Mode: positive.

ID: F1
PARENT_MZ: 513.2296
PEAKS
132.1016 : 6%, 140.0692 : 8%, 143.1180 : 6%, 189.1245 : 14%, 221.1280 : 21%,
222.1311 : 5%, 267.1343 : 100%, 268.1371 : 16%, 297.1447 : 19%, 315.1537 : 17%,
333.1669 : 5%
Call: Likely formula C20H36N2O13 ([M+H]+, ion C20H37N2O13+). It comes off at 0.7 min.
Peak formulas, by exact mass: 333.1669: C14H25N2O7+; 315.1537: C14H23N2O6+; 267.1343: C13H19N2O4+; 221.1280: C12H17N2O2+; 189.1245: C8H17N2O3+; 143.1180: C7H15N2O+; 140.0692: C7H10NO2+; 132.1016: C6H14NO2+

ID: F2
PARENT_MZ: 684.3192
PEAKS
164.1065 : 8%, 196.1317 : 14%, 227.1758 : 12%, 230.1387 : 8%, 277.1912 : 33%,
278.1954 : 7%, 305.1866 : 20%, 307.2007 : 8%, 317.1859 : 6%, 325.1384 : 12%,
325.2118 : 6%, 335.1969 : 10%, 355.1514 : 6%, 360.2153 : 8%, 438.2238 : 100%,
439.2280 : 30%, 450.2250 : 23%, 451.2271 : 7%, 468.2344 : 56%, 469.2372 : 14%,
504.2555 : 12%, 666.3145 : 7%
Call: Neutral losses: C6H12O6 to 504.2555. Ranked ion formulas (unconfirmed): C40H46NO9+ (96% of fragment height); C28H50N3O16+ (100% of fragment height). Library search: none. It comes off at 1.4 min.

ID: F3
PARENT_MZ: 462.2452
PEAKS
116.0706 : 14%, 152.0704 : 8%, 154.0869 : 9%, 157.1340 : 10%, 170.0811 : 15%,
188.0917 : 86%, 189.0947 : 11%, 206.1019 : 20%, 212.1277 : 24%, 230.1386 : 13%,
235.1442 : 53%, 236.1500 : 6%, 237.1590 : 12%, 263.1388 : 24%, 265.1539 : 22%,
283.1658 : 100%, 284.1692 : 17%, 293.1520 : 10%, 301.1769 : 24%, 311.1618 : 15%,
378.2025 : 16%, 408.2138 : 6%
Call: Likely formula C20H35N3O9 ([M+H]+, ion C20H36N3O9+). It comes off at 2.0 min.
Peak formulas, by exact mass: 408.2138: C20H30N3O6+ loss of 3 H2O; 378.2025: C19H28N3O5+ loss of CH8O4; 311.1618: C15H23N2O5+; 301.1769: C14H25N2O5+; 283.1658: C14H23N2O4+; 265.1539: C14H21N2O3+; 237.1590: C13H21N2O2+; 235.1442: C13H19N2O2+; 230.1386: C11H20NO4+; 212.1277: C11H18NO3+; 206.1019: C8H16NO5+; 188.0917: C8H14NO4+; 170.0811: C8H12NO3+; 157.1340: C8H17N2O+; 154.0869: C8H12NO2+; 152.0704: C8H10NO2+; 116.0706: C5H10NO2+
Ranked candidates for C20H35N3O9 [M+H]+: 7% CC(C)CC(NC(=O)C(C)NCC(=O)C(O)C(O)C(O)CO)C(=O)N1CCCC1C(=O)O (in silico); 5% CCC(C)C(NC(=O)C(C)NCC(=O)C(O)C(O)C(O)CO)C(=O)N1CCCC1C(=O)O (in silico); 88% none of these

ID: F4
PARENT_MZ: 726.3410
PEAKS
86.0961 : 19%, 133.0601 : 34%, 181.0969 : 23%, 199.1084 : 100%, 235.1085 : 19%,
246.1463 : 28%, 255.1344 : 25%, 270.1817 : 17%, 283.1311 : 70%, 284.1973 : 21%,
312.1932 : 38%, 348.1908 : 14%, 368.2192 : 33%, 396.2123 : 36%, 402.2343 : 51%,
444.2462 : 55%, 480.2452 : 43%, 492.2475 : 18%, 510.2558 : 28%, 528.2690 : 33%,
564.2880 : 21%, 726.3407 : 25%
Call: Best ion formula, uncertain: C29H52N5O16+. It comes off at 1.7 min.
Peak formulas, by exact mass: 726.3407: precursor; 564.2880: C23H42N5O11+; 284.1973: C14H26N3O3+; 270.1817: C13H24N3O3+; 255.1344: C12H19N2O4+; 246.1463: C10H20N3O4+; 235.1085: C12H15N2O3+; 199.1084: C9H15N2O3+; 181.0969: C9H13N2O2+; 133.0601: C4H9N2O3+; 86.0961: C5H12N+

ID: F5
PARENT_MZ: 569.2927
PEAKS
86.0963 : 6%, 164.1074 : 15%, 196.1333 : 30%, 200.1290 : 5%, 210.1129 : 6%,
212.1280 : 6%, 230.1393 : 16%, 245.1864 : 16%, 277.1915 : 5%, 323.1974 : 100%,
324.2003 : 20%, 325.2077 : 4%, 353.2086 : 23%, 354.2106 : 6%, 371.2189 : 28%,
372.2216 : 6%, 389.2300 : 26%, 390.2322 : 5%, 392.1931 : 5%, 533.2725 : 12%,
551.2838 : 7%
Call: Neutral losses: 2 H2O to 533.2725, C6H12O6 to 389.2300, C12H20O10 to 245.1864. Fragments with one fitting formula: 86.0963 C5H12N+. Ranked ion formulas (unconfirmed): C24H45N2O13+ (100% of fragment height). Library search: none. It comes off at 2.0 min.

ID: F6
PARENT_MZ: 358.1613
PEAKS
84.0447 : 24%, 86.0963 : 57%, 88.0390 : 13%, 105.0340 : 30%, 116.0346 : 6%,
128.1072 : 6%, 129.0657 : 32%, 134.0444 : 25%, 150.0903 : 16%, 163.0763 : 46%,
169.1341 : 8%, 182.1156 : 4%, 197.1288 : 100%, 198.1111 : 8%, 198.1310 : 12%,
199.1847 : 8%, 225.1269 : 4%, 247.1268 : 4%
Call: Likely formula C15H23N3O7 ([M+H]+, ion C15H24N3O7+). It comes off at 1.5 min.
Peak formulas, by exact mass: 247.1268: C10H19N2O5+; 198.1111: C10H16NO3+; 197.1288: C10H17N2O2+; 182.1156: C5H16N3O4+; 169.1341: C9H17N2O+; 163.0763: C10H11O2+; 150.0903: C9H12NO+; 134.0444: C4H8NO4+; 129.0657: C5H9N2O2+; 128.1072: C7H14NO+; 116.0346: C4H6NO3+; 105.0340: C7H5O+; 88.0390: C3H6NO2+; 86.0963: C5H12N+; 84.0447: C4H6NO+

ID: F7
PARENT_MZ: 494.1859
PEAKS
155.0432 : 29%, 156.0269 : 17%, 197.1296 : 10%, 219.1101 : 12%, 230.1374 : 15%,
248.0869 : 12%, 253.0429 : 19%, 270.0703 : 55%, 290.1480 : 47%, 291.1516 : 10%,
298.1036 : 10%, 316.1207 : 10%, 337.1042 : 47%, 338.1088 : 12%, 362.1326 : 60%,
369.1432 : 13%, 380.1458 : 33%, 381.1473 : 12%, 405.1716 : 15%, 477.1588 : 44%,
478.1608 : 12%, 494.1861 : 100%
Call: Likely formula C19H29N5O9 ([M+Na]+, ion C19H29N5NaO9+). Another ion of the same compound would help confirm this. It comes off at 1.1 min.
Peak formulas, by exact mass: 494.1861: precursor; 477.1588: C19H26N4NaO9+ loss of NH3; 155.0432: C4H8N2NaO3+

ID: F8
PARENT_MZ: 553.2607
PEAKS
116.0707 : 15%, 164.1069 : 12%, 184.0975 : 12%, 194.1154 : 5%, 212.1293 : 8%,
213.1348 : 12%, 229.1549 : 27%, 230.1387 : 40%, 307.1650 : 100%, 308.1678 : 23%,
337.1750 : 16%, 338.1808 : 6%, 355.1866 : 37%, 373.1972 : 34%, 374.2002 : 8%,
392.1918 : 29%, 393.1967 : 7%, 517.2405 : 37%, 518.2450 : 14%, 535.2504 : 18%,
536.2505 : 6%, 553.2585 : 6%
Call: Best ion formula, uncertain: C23H41N2O13+. It comes off at 1.6 min.
Peak formulas, by exact mass: 553.2585: precursor; 535.2504: C23H39N2O12+ loss of H2O; 517.2405: C23H37N2O11+ loss of 2 H2O; 392.1918: C17H30NO9+; 373.1972: C17H29N2O7+; 355.1866: C17H27N2O6+; 230.1387: C11H20NO4+; 229.1549: C11H21N2O3+; 212.1293: C11H18NO3+; 184.0975: C9H14NO3+; 164.1069: C10H14NO+; 116.0707: C5H10NO2+

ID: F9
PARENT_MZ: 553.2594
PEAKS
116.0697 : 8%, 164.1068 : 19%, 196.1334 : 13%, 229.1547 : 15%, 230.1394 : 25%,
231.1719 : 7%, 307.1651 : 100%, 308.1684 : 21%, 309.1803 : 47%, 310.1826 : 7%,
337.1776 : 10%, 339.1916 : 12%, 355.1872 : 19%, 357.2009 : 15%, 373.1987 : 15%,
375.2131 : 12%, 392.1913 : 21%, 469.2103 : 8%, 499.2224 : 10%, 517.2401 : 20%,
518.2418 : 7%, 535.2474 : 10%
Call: Best ion formula, uncertain: C23H41N2O13+. It comes off at 0.9 min.
Peak formulas, by exact mass: 535.2474: C23H39N2O12+ loss of H2O; 517.2401: C23H37N2O11+ loss of 2 H2O; 392.1913: C17H30NO9+; 375.2131: C17H31N2O7+; 373.1987: C17H29N2O7+; 357.2009: C17H29N2O6+; 339.1916: C17H27N2O5+; 309.1803: C16H25N2O4+; 231.1719: C11H23N2O3+; 230.1394: C11H20NO4+; 229.1547: C11H21N2O3+; 196.1334: C11H18NO2+; 164.1068: C10H14NO+; 116.0697: C5H10NO2+

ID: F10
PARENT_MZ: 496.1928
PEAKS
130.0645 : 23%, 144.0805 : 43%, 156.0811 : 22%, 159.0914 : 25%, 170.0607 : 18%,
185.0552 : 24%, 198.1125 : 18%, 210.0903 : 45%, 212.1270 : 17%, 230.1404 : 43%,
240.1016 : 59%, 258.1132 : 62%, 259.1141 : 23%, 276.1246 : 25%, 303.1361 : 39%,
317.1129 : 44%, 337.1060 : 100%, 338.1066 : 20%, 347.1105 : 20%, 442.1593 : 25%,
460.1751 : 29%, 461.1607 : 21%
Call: Neutral losses: 3 H2O to 442.1593. Ranked ion formulas (unconfirmed): C22H30N3O10+ (100% of fragment height). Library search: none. It comes off at 1.0 min.

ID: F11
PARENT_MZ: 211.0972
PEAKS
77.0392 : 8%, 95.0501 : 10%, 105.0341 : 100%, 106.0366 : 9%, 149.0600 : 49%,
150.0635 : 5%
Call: Likely 2-(2-Hydroxyethoxy)ethyl benzoate, O=C(OCCOCCO)c1ccccc1 (C11H14O4, [M+H]+). Class: Benzene and substituted derivatives. It comes off at 1.0 min.
Peak formulas, by exact mass: 149.0600: C9H9O2+ (piece *CCOC(=O)c1ccccc1); 105.0341: C7H5O+ benzoyl; 95.0501: C6H7O+; 77.0392: C6H5+ phenyl
Ranked candidates for C11H14O4 [M+H]+: 75% 2-(2-Hydroxyethoxy)ethyl benzoate, O=C(OCCOCCO)c1ccccc1; 25% none of these

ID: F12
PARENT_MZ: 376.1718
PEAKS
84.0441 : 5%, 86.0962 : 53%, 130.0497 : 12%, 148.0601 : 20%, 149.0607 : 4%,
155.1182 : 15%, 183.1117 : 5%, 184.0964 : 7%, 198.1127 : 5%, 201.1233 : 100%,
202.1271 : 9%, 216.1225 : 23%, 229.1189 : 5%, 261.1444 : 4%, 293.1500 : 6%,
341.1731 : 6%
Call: [M+H]+ of C15H25N3O8; a weak lead is Asp-Leu-Glu, CC(C)CC(NC(=O)C(N)CC(=O)O)C(=O)NC(CCC(=O)O)C(=O)O or something close to it. It comes off at 0.7 min.
Peak formulas, by exact mass: 261.1444: C11H21N2O5+; 229.1189: C10H17N2O4+; 216.1225: C10H18NO4+; 201.1233: C9H17N2O3+; 198.1127: C10H16NO3+; 184.0964: C9H14NO3+; 183.1117: C9H15N2O2+; 155.1182: C8H15N2O+; 148.0601: C5H10NO4+; 130.0497: C5H8NO3+; 86.0962: C5H12N+; 84.0441: C4H6NO+
Ranked candidates for C15H25N3O8 [M+H]+: 11% Asp-Ile-Glu, CCC(C)C(NC(=O)C(N)CC(=O)O)C(=O)NC(CCC(=O)O)C(=O)O; 9% Asp-Leu-Glu, CC(C)CC(NC(=O)C(N)CC(=O)O)C(=O)NC(CCC(=O)O)C(=O)O; 4% CC(C)CC(NC(=O)CC(N)C(=O)O)C(=O)NC(CCC(=O)O)C(=O)O (in silico); 76% none of these

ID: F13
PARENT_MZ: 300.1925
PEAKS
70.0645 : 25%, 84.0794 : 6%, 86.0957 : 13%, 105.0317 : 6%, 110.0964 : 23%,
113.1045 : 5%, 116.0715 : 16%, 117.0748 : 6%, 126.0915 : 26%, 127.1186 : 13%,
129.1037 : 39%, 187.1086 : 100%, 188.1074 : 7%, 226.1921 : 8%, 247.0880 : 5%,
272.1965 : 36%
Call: Likely formula C14H25N3O4 ([M+H]+, ion C14H26N3O4+). A better scan would help confirm this. It comes off at 1.6 min.
Peak formulas, by exact mass: 272.1965: C13H26N3O3+ loss of CO; 226.1921: C12H24N3O+ loss of C2H2O3; 188.1074: C12H14NO+; 187.1086: C8H15N2O3+; 129.1037: C6H13N2O+; 126.0915: C7H12NO+; 116.0715: C5H10NO2+; 110.0964: C7H12N+; 86.0957: C5H12N+; 84.0794: C5H10N+; 70.0645: C4H8N+

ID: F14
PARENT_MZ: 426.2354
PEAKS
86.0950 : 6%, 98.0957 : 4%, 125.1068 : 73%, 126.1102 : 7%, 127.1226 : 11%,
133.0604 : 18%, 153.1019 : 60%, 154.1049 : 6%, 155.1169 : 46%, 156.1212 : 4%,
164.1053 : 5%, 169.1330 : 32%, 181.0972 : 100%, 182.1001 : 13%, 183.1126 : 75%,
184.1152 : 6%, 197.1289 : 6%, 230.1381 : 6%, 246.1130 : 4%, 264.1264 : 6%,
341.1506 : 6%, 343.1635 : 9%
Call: Fragments with one fitting formula: 127.1226 C7H15N2+, 86.0950 C5H12N+. Formula: undetermined. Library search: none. It comes off at 1.9 min.

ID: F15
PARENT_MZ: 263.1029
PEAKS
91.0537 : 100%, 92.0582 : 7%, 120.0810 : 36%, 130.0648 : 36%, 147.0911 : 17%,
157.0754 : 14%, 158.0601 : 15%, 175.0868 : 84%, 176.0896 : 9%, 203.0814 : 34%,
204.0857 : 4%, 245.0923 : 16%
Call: Likely O=C(O)CC1NC(=O)C(Cc2ccccc2)NC1=O or a close isomer (C13H14N2O4, [M+H]+). Class: Carboxylic acids and derivatives. It comes off at 2.0 min.
Peak formulas, by exact mass: 245.0923: C13H13N2O3+ loss of H2O; 203.0814: C11H11N2O2+ loss of C2H4O2; 175.0868: C10H11N2O+ loss of C3H4O3; 158.0601: C10H8NO+; 157.0754: C10H9N2+; 147.0911: C9H11N2+; 130.0648: C9H8N+; 120.0810: C8H10N+; 91.0537: C7H7+
Ranked candidates for C13H14N2O4 [M+H]+: 71% O=C(O)CC1NC(=O)C(Cc2ccccc2)NC1=O; 4% 6-amino-3-benzyl-1,4-oxazocane-2,5,8-trione, NC1CC(=O)OC(=O)C(Cc2ccccc2)NC1=O; 25% none of these

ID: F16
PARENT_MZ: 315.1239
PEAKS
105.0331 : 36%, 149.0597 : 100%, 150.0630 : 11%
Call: Likely Diethylene glycol dibenzoate, O=C(OCCOCCOC(=O)c1ccccc1)c1ccccc1 or a close isomer (C18H18O5, [M+H]+). It comes off at 2.0 min.
Peak formulas, by exact mass: 149.0597: C9H9O2+; 105.0331: C7H5O+
Ranked candidates for C18H18O5 [M+H]+: 42% Diethylene glycol dibenzoate, O=C(OCCOCCOC(=O)c1ccccc1)c1ccccc1; 58% none of these

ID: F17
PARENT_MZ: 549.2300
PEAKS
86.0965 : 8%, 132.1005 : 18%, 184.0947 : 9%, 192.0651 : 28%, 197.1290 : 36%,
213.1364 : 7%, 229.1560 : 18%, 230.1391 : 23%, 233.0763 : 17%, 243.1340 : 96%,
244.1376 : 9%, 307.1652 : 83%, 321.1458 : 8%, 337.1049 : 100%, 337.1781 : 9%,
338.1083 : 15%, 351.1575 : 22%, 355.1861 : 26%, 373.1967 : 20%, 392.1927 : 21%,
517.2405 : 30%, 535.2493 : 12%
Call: Neutral losses: C6H8O6 to 373.1967. Fragments with one fitting formula: 86.0965 C5H12N+. Formula: undetermined. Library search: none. It comes off at 1.6 min.

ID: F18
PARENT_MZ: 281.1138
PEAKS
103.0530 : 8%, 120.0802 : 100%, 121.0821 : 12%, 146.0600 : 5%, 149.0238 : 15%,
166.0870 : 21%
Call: Tentatively beta-aspartyl-phenylalanine, NC(CC(=O)NC(Cc1ccccc1)C(=O)O)C(=O)O (C13H16N2O5, [M+H]+). It comes off at 1.1 min.
Peak formulas, by exact mass: 166.0870: C9H12NO2+; 149.0238: C8H5O3+; 146.0600: C9H8NO+; 120.0802: C8H10N+; 103.0530: C8H7+
Ranked candidates for C13H16N2O5 [M+H]+: 53% beta-aspartyl-phenylalanine, NC(CC(=O)NC(Cc1ccccc1)C(=O)O)C(=O)O; 6% Asp-Phe, NC(CC(=O)O)C(=O)NC(Cc1ccccc1)C(=O)O; 41% none of these

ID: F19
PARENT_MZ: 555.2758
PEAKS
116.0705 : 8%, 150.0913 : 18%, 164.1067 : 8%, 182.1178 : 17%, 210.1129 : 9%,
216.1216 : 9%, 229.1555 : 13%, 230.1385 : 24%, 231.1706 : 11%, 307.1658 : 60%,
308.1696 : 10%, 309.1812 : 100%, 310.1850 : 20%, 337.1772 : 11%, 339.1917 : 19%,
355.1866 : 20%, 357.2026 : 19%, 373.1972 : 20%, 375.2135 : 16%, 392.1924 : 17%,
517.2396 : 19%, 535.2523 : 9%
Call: Neutral losses: C6H12O6 to 375.2135, C12H20O10 to 231.1706. Fragments with one fitting formula: 116.0705 C5H10NO2+. Ranked ion formulas (unconfirmed): C27H43N2O8S+ (100% of fragment height). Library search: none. It comes off at 1.2 min.

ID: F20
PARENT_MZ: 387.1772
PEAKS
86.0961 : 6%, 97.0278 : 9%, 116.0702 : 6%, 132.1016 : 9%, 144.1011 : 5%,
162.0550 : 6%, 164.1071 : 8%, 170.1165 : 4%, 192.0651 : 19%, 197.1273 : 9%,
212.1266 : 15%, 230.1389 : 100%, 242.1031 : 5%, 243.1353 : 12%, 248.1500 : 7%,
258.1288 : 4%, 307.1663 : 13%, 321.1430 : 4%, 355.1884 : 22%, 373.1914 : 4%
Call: Fragments with one fitting formula: 116.0702 C5H10NO2+, 86.0961 C5H12N+. Ranked ion formulas (unconfirmed): C17H27N2O8+ (94% of fragment height). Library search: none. It comes off at 1.7 min.

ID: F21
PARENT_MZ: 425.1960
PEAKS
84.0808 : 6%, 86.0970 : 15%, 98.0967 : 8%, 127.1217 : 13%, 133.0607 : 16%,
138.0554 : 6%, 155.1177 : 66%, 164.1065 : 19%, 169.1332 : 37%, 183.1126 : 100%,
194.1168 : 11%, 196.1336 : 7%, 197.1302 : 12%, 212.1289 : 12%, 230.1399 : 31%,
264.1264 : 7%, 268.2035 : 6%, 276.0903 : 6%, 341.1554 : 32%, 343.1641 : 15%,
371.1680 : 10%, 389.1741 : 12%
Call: Neutral losses: 2 H2O to 389.1741. Fragments with one fitting formula: 127.1217 C7H15N2+, 98.0967 C6H12N+, 86.0970 C5H12N+, 84.0808 C5H10N+. Possible markers: 86.0970 (leucine or isoleucine immonium). Ranked ion formulas (unconfirmed): C19H26N6NaO4+ (100% of fragment height). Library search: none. It comes off at 1.8 min.

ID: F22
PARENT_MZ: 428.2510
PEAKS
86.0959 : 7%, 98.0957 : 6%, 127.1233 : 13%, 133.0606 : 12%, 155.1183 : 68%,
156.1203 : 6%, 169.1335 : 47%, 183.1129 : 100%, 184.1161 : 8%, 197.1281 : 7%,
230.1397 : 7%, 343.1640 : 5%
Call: Likely formula C19H33N5O6 ([M+H]+, ion C19H34N5O6+). Class: Carboxylic acids and derivatives. It comes off at 1.8 min.
Peak formulas, by exact mass: 343.1640: C14H23N4O6+ loss of C5H11N; 197.1281: C10H17N2O2+; 183.1129: C9H15N2O2+; 169.1335: C9H17N2O+; 155.1183: C8H15N2O+; 133.0606: C4H9N2O3+; 127.1233: C7H15N2+; 98.0957: C6H12N+; 86.0959: C5H12N+

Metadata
Sample origin: Homo sapiens
Mass spectrometer: maXis
Preparation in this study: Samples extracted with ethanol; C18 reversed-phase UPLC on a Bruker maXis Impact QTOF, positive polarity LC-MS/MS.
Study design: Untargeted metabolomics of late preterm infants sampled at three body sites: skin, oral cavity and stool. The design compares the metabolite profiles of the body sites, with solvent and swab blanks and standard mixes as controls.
Method: C18 RP-UPLC maXis Impact positive mode
Material: feces
Clinical group: healthy late preterm infant
